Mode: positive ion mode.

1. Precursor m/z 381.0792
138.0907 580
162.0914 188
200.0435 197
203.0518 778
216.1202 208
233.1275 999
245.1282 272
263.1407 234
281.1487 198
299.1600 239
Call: The ion is C15H18NaO10+. This scan alone may not settle the call. Some main peaks are unassigned, so the spectrum may be mixed. Elutes at 0.3 min.

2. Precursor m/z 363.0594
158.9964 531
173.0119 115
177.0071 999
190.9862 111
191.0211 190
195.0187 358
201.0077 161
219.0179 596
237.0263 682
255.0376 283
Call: Reads as metal adduct ion. This scan alone may not settle the call. Confidence 0.73. Elutes at 0.6 min.

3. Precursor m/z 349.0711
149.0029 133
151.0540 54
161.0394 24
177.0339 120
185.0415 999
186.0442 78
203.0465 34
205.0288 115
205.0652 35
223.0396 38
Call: Unassigned. Elutes at 0.7 min.

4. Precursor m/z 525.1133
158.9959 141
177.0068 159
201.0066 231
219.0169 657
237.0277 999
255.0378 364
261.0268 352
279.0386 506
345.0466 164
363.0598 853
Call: Tentative formulas, best first: C21H27NaO12P+ 0.11. Mass differences fit C6H10O5 to 363.0598, C12H20O10 to 201.0066. Elutes at 0.7 min.

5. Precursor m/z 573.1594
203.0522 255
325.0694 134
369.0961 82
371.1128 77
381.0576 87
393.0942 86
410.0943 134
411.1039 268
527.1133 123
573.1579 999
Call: Mass differences fit C6H10O5 to 411.1039, C6H12O6 to 393.0942. Elutes at 3.9 min.

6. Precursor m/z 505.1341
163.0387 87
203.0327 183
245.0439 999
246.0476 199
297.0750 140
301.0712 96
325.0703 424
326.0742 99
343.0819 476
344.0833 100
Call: Tentative composition C24H25O12+. Confidence 0.56. Elutes at 3.9 min.
Peak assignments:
m/z 163.0387 C9H7O3+
m/z 203.0327 C11H7O4+
m/z 245.0439 C13H9O5+
m/z 297.0750 C17H13O5+
m/z 301.0712 C16H13O6+
m/z 325.0703 C18H13O6+
m/z 343.0819 C18H15O7+

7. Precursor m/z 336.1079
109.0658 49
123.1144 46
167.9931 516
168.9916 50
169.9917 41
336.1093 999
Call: Tentative composition C17H22NO2S2+. Confidence 0.68. Elutes at 4.0 min.
Chance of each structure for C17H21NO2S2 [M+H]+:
CC(=CCSc1nc2ccccc2s1)C1OCC(C)(C)CO1, p=0.33
something else, p=0.67
Peak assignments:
m/z 167.9931 C7H6NS2+
m/z 336.1093 precursor

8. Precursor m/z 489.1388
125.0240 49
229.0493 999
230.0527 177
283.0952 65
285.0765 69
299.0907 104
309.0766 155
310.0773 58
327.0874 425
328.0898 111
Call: C24H25O11+; most likely C24H24O11 as [M+H]+. No structure assigned. This scan alone may not settle the call. Confidence 0.89. Elutes at 4.2 min.
Chance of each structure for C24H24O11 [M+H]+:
Acetylglycitin, COc1cc2c(=O)c(-c3ccc(O)cc3)coc2cc1OC1OC(COC(C)=O)C(O)C(O)C1O, p=0.08
COc1ccc(-c2cc(=O)c3c(O)cc(OC4OC(COC(C)=O)C(O)C(O)C4O)cc3o2)cc1, p=0.05
something else, p=0.87
Peak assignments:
m/z 125.0240 C6H5O3+
m/z 229.0493 C13H9O4+
m/z 283.0952 C17H15O4+
m/z 285.0765 C16H13O5+
m/z 299.0907 C17H15O5+
m/z 309.0766 C18H13O5+
m/z 327.0874 C18H15O6+

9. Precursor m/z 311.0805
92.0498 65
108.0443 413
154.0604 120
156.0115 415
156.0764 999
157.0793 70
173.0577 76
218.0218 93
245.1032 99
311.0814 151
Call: [M+H]+ of C12H14N4O4S, probably Sulfadimethoxine, COc1cc(NS(=O)(=O)c2ccc(N)cc2)nc(OC)n1. Confidence 0.79. Elutes at 4.4 min.
Chance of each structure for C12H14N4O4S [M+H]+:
Sulfadimethoxine, COc1cc(NS(=O)(=O)c2ccc(N)cc2)nc(OC)n1, p=0.79
sulphamoprine, COc1cc(OC)nc(NS(=O)(=O)c2ccc(N)cc2)n1, p=0.09
Sulfadoxine, COc1ncnc(NS(=O)(=O)c2ccc(N)cc2)c1OC, p=0.05
something else, p=0.07
Peak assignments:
m/z 92.0498 C6H6N+ (piece *c1ccc(N)cc1)
m/z 108.0443 C6H6NO+
m/z 154.0604 C6H8N3O2+ (piece *Nc1cc(OC)nc(OC)n1)
m/z 156.0115 C6H6NO2S+ (piece *S(=O)(=O)c1ccc(N)cc1)
m/z 156.0764 C6H10N3O2+ (piece *Nc1cc(OC)nc(OC)n1)
m/z 218.0218 C6H8N3O4S+ (piece *S(=O)(=O)Nc1cc(OC)nc(OC)n1)
m/z 245.1032 C12H13N4O2+
m/z 311.0814 precursor

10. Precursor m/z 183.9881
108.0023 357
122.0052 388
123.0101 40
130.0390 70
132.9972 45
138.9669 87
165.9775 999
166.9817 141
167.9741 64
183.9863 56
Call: [M+H]+ of C7H5NOS2; best candidate, uncertain: 2-hydroxysulfanyl-1,3-benzothiazole, OSc1nc2ccccc2s1. Confidence 0.60. Elutes at 4.6 min.
Chance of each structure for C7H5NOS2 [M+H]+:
2-hydroxysulfanyl-1,3-benzothiazole, OSc1nc2ccccc2s1, p=0.60
something else, p=0.40
Peak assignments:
m/z 108.0023 C6H4S+•
m/z 122.0052 C6H4NS+
m/z 165.9775 C7H4NS2+
m/z 183.9863 precursor

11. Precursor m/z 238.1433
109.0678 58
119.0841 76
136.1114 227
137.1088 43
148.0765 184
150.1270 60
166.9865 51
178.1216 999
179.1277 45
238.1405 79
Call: C13H20NO3+; most likely C13H19NO3 as [M+H]+. No structure assigned. Confidence 0.85. Elutes at 5.5 min.
Peak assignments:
m/z 136.1114 C9H14N+
m/z 150.1270 C10H16N+
m/z 178.1216 C11H16NO+
m/z 238.1405 precursor

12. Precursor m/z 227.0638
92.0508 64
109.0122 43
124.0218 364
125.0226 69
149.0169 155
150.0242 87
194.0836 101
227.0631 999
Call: [M+H]+ of C13H10N2S; best candidate, uncertain: N-phenyl-1,3-benzothiazol-2-amine, c1ccc(Nc2nc3ccccc3s2)cc1. Confidence 0.55. Elutes at 6.2 min.
Chance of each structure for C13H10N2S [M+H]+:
N-phenyl-1,3-benzothiazol-2-amine, c1ccc(Nc2nc3ccccc3s2)cc1, p=0.55
something else, p=0.45
Peak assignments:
m/z 124.0218 C6H6NS+
m/z 149.0169 C7H5N2S+
m/z 150.0242 C7H6N2S+•
m/z 194.0836 C13H10N2+•
m/z 227.0631 precursor

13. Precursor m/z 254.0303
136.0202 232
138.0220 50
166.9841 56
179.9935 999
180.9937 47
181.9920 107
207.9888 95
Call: [M+H]+ of C11H11NO2S2, probably ethyl 2-(1,3-benzothiazol-2-ylsulfanyl)acetate, CCOC(=O)CSc1nc2ccccc2s1. Confidence 0.74. Elutes at 6.2 min.
Chance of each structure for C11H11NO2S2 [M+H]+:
ethyl 2-(1,3-benzothiazol-2-ylsulfanyl)acetate, CCOC(=O)CSc1nc2ccccc2s1, p=0.74
something else, p=0.26
Peak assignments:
m/z 136.0202 C7H6NS+ (piece *c1nc2ccccc2s1)
m/z 179.9935 C8H6NS2+ (piece *CSc1nc2ccccc2s1)
m/z 207.9888 C9H6NOS2+

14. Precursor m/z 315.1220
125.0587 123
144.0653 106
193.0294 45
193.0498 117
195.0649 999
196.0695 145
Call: C18H19O5+; most likely C18H18O5 as [M+H]+. No structure assigned. Confidence 0.71. Elutes at 6.4 min.
Chance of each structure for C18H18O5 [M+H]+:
5,4'-dihydroxy-6,8-di-C-methyl-7-methoxy-flavanone, COc1c(C)c(O)c2c(c1C)OC(c1ccc(O)cc1)CC2=O, p=0.17
something else, p=0.83
Peak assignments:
m/z 125.0587 C7H9O2+
m/z 193.0498 C10H9O4+
m/z 195.0649 C10H11O4+

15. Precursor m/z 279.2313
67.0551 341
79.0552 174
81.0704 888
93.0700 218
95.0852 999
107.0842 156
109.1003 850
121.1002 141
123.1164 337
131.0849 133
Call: Likely the lipid FA 18:3 (C18H30O2, [M+H]+). Confidence 0.82. Elutes at 8.2 min.
Peak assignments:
m/z 67.0551 C5H7+
m/z 81.0704 C6H9+
m/z 93.0700 C7H9+
m/z 95.0852 C7H11+
m/z 107.0842 C8H11+
m/z 109.1003 C8H13+
m/z 121.1002 C9H13+
m/z 123.1164 C9H15+
m/z 131.0849 C10H11+

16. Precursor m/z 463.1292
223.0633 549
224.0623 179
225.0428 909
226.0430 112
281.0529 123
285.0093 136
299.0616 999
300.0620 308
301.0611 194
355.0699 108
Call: No annotation. Elutes at 8.3 min.

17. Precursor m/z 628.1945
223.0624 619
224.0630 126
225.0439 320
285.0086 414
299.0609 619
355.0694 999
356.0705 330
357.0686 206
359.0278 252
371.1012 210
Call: Reads as siloxane background ion. Confidence 0.95. Elutes at 9.5 min.

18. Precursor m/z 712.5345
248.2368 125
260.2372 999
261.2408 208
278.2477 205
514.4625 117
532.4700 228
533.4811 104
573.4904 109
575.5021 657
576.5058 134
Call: Tentatively the lipid HexCer 34:3;O3 (C40H73NO9, [M+H]+). Confidence 0.68. Elutes at 9.6 min.
Peak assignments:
m/z 248.2368 C17H30N+
m/z 260.2372 C18H30N+
m/z 278.2477 C18H32NO+
m/z 514.4625 C34H60NO2+
m/z 532.4700 C34H62NO3+
m/z 533.4811 C34H63NO3+•
m/z 575.5021 C37H67O4+

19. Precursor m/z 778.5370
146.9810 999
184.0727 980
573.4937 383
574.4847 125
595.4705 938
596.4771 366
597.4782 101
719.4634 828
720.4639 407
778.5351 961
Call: Tentative composition C44H77NO8P+. This scan alone may not settle the call. Confidence 0.86. Elutes at 9.7 min.
Peak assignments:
m/z 184.0727 C5H15NO4P+
m/z 574.4847 C36H64NO4+
m/z 596.4771 C35H67NO4P+
m/z 719.4634 C41H68O8P+
m/z 778.5351 precursor

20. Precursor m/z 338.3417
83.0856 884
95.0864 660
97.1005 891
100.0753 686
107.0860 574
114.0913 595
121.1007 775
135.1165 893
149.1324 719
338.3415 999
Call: C22H44NO+; most likely C22H43NO as [M+H]+. No structure assigned. Confidence 0.96. Elutes at 9.7 min.
Peak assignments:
m/z 83.0856 C6H11+
m/z 97.1005 C7H13+
m/z 100.0753 C5H10NO+
m/z 107.0860 C8H11+
m/z 114.0913 C6H12NO+
m/z 121.1007 C9H13+
m/z 135.1165 C10H15+
m/z 149.1324 C11H17+
m/z 338.3415 precursor

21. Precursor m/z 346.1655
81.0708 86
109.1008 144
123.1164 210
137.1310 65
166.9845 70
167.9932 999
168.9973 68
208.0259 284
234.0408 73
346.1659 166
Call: Tentative composition C19H24NO5+. The call may need more than this one scan. Confidence 0.65. Elutes at 9.8 min.
Peak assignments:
m/z 109.1008 C8H13+
m/z 123.1164 C9H15+
m/z 346.1659 precursor

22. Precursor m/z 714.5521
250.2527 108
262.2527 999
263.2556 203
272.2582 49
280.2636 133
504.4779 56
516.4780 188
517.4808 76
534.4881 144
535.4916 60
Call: Tentatively the lipid HexCer 34:2;O3 (C40H75NO9, [M+H]+). Confidence 0.53. Elutes at 9.9 min.
Peak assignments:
m/z 250.2527 C17H32N+
m/z 262.2527 C18H32N+
m/z 272.2582 C16H34NO2+
m/z 280.2636 C18H34NO+
m/z 504.4779 C33H62NO2+
m/z 516.4780 C34H62NO2+
m/z 534.4881 C34H64NO3+

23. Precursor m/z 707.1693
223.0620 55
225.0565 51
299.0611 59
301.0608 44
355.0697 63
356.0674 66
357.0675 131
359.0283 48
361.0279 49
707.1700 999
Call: Reads as siloxane background ion. This scan alone may not settle the call. Confidence 0.93. Elutes at 10.0 min.

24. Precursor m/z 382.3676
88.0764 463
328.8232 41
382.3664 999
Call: Tentative composition C24H48NO2+. This scan alone may not settle the call. Confidence 0.82. Elutes at 10.2 min.
Peak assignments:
m/z 88.0764 C4H10NO+
m/z 382.3664 precursor

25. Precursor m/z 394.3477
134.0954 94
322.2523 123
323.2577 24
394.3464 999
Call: [M+H]+ of C28H43N; best candidate, uncertain: DODPA, CC(C)(C)CC(C)(C)c1ccc(Nc2ccc(C(C)(C)CC(C)(C)C)cc2)cc1. Class: Benzene and substituted derivatives. Confidence 0.69. Elutes at 10.4 min.
Chance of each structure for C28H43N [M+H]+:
DODPA, CC(C)(C)CC(C)(C)c1ccc(Nc2ccc(C(C)(C)CC(C)(C)C)cc2)cc1, p=0.69
CCCCCC(C)(C)c1ccc(Nc2ccc(C(C)(C)CCCCC)cc2)cc1, p=0.12
CCC(C)(C)C(C)(C)c1ccc(Nc2ccc(C(C)(C)C(C)(C)CC)cc2)cc1, p=0.04
something else, p=0.15
Peak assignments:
m/z 134.0954 C9H12N+
m/z 322.2523 C23H32N+
m/z 394.3464 precursor

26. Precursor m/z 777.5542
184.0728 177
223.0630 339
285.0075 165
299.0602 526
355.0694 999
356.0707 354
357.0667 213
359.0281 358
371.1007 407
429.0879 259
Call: Reads as siloxane background ion. Confidence 0.95. Elutes at 10.5 min.

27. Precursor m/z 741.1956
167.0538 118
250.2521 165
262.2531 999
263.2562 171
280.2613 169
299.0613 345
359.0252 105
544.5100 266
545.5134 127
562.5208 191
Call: Reads as siloxane background ion. This scan alone may not settle the call. Confidence 0.93. Elutes at 10.5 min.

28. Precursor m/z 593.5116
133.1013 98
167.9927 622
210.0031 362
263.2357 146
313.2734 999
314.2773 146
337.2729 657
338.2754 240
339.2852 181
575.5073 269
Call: The ion is C37H69O5+. This scan alone may not settle the call. Elutes at 10.6 min.

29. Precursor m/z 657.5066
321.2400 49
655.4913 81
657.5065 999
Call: Tentative composition C39H70NaO6+. This scan alone may not settle the call. Elutes at 10.7 min.

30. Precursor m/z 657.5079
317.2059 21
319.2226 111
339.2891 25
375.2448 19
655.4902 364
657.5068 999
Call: The ion is C39H70NaO6+. Elutes at 10.7 min.

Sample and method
Source given for the study: food metagenome
Mass spectrometer: maXis
Preparation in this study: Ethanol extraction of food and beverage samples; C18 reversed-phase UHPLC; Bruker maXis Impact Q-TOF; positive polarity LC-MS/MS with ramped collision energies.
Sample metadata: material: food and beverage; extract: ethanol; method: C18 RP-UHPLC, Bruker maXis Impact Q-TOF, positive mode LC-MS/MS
Data set: Global Foodomics dataset 3500
